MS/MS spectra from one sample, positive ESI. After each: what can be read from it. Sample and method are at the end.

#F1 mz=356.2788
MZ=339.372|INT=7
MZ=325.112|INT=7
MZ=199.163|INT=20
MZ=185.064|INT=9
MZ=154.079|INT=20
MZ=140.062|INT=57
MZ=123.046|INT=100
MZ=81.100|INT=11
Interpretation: Ion formula probably C20H38NO4+. This scan alone may not settle the call. Some main peaks are unassigned, so the spectrum may be mixed. RT 76 s.

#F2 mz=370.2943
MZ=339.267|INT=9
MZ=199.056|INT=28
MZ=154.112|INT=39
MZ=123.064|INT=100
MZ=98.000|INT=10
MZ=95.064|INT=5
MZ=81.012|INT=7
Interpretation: Ion formula probably C21H40NO4+. This scan alone may not settle the call. RT 122 s.
Fragment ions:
123.064 = C4H11O4+

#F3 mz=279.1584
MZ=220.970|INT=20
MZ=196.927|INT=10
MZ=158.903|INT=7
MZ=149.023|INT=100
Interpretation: Likely formula C16H22O4 ([M+H]+, ion C16H23O4+). Class: Benzene and substituted derivatives. RT 106 s.
Candidates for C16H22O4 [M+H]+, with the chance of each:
Dibutyl phthalate, CCCCOC(=O)c1ccccc1C(=O)OCCCC (0.30)
Diisobutyl phthalate, CC(C)COC(=O)c1ccccc1C(=O)OCC(C)C (0.11)
MEHP, CCCCC(CC)COC(=O)c1ccccc1C(=O)O (0.08)
Octyl hydrogen phthalate, CCCCCCCCOC(=O)c1ccccc1C(=O)O (0.05)
other (0.46)
Fragment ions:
149.023 = C8H5O3+

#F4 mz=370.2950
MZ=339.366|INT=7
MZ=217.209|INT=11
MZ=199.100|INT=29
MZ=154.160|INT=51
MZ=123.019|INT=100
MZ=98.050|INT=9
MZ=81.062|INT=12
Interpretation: Ion formula probably C21H40NO4+. This scan alone may not settle the call. RT 2 s.

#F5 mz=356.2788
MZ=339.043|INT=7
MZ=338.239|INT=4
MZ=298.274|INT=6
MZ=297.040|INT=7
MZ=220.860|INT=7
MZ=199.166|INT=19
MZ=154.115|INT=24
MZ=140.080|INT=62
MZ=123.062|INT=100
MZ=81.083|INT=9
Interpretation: Ion formula probably C20H38NO4+. This scan alone may not settle the call. Some main peaks are unassigned, so the spectrum may be mixed. RT 100 s.

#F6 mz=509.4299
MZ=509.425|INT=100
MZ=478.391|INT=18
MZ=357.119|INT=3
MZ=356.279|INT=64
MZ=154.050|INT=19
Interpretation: Candidate ion formulas, none certain: C30H57N2O4+ (score 0.14, explains 59%). Precursor loses CH5N to 478.391. By mass alone: 154.050 C7H8NO3+. RT 105 s.

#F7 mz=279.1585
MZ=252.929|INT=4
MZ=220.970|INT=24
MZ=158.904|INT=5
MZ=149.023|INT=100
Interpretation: Likely formula C16H22O4 ([M+H]+, ion C16H23O4+). Class: Benzene and substituted derivatives. RT 94 s.
Candidates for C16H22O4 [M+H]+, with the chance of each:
Dibutyl phthalate, CCCCOC(=O)c1ccccc1C(=O)OCCCC (0.30)
Diisobutyl phthalate, CC(C)COC(=O)c1ccccc1C(=O)OCC(C)C (0.11)
MEHP, CCCCC(CC)COC(=O)c1ccccc1C(=O)O (0.08)
Octyl hydrogen phthalate, CCCCCCCCOC(=O)c1ccccc1C(=O)O (0.05)
other (0.46)
Fragment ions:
149.023 = C8H5O3+

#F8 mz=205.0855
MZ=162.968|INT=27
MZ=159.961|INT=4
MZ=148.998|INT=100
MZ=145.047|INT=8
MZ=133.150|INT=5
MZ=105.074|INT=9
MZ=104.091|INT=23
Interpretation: Ion formula probably C12H13O3+. This scan alone may not settle the call. Some main peaks are unassigned, so the spectrum may be mixed. RT 108 s.

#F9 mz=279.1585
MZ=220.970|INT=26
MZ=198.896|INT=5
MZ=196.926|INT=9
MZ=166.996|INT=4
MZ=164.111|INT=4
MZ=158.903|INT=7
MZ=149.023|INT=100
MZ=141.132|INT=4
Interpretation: Likely formula C16H22O4 ([M+H]+, ion C16H23O4+). Class: Benzene and substituted derivatives. RT 23 s.
Candidates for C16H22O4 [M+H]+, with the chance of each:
Dibutyl phthalate, CCCCOC(=O)c1ccccc1C(=O)OCCCC (0.30)
Diisobutyl phthalate, CC(C)COC(=O)c1ccccc1C(=O)OCC(C)C (0.11)
MEHP, CCCCC(CC)COC(=O)c1ccccc1C(=O)O (0.08)
Octyl hydrogen phthalate, CCCCCCCCOC(=O)c1ccccc1C(=O)O (0.05)
other (0.46)
Fragment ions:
149.023 = C8H5O3+

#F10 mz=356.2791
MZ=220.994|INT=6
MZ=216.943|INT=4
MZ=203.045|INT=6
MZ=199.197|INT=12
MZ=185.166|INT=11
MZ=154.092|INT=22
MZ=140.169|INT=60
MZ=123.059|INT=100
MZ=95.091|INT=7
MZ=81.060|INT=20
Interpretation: Ion formula probably C20H38NO4+. This scan alone may not settle the call. Some main peaks are unassigned, so the spectrum may be mixed. RT 52 s.

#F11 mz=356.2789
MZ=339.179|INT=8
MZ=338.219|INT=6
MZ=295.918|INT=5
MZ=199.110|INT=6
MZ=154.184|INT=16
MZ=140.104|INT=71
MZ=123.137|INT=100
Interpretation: Ion formula probably C20H38NO4+. This scan alone may not settle the call. Some main peaks are unassigned, so the spectrum may be mixed. RT 64 s.

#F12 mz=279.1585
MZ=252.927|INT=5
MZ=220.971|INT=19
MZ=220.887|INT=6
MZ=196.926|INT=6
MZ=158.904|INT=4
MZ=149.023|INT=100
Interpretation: Likely formula C16H22O4 ([M+H]+, ion C16H23O4+). Class: Benzene and substituted derivatives. RT 82 s.
Candidates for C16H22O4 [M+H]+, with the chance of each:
Dibutyl phthalate, CCCCOC(=O)c1ccccc1C(=O)OCCCC (0.30)
Diisobutyl phthalate, CC(C)COC(=O)c1ccccc1C(=O)OCC(C)C (0.11)
MEHP, CCCCC(CC)COC(=O)c1ccccc1C(=O)O (0.08)
Octyl hydrogen phthalate, CCCCCCCCOC(=O)c1ccccc1C(=O)O (0.05)
other (0.46)
Fragment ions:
149.023 = C8H5O3+

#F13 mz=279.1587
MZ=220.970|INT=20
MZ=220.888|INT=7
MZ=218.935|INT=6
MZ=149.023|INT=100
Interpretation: Likely formula C16H22O4 ([M+H]+, ion C16H23O4+). Class: Benzene and substituted derivatives. RT 58 s.
Candidates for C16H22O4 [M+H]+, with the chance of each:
Dibutyl phthalate, CCCCOC(=O)c1ccccc1C(=O)OCCCC (0.30)
Diisobutyl phthalate, CC(C)COC(=O)c1ccccc1C(=O)OCC(C)C (0.11)
MEHP, CCCCC(CC)COC(=O)c1ccccc1C(=O)O (0.08)
Octyl hydrogen phthalate, CCCCCCCCOC(=O)c1ccccc1C(=O)O (0.05)
other (0.46)
Fragment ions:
149.023 = C8H5O3+

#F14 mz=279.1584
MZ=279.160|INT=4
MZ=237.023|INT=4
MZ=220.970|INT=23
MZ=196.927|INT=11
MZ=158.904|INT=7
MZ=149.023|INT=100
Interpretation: Likely formula C16H22O4 ([M+H]+, ion C16H23O4+). Class: Benzene and substituted derivatives. RT 47 s.
Candidates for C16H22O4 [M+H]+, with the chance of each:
Dibutyl phthalate, CCCCOC(=O)c1ccccc1C(=O)OCCCC (0.30)
Diisobutyl phthalate, CC(C)COC(=O)c1ccccc1C(=O)OCC(C)C (0.11)
MEHP, CCCCC(CC)COC(=O)c1ccccc1C(=O)O (0.08)
Octyl hydrogen phthalate, CCCCCCCCOC(=O)c1ccccc1C(=O)O (0.05)
other (0.46)
Fragment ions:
279.160 = precursor
149.023 = C8H5O3+

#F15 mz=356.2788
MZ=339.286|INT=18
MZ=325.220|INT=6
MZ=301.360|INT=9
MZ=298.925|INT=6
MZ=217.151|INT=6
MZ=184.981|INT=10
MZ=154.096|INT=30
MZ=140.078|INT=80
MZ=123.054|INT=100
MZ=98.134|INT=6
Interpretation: Ion formula probably C20H38NO4+. This scan alone may not settle the call. RT 40 s.

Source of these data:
Organism or sample type: Homo sapiens
MS platform: LTQ Velos ETD
Preparation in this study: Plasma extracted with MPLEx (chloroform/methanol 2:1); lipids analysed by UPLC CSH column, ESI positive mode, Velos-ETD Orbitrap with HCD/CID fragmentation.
This injection: method: LC-MS/MS lipidomics, positive mode; material: blood plasma; clinical group: undiagnosed disease network participant (proband or relative)
Dataset: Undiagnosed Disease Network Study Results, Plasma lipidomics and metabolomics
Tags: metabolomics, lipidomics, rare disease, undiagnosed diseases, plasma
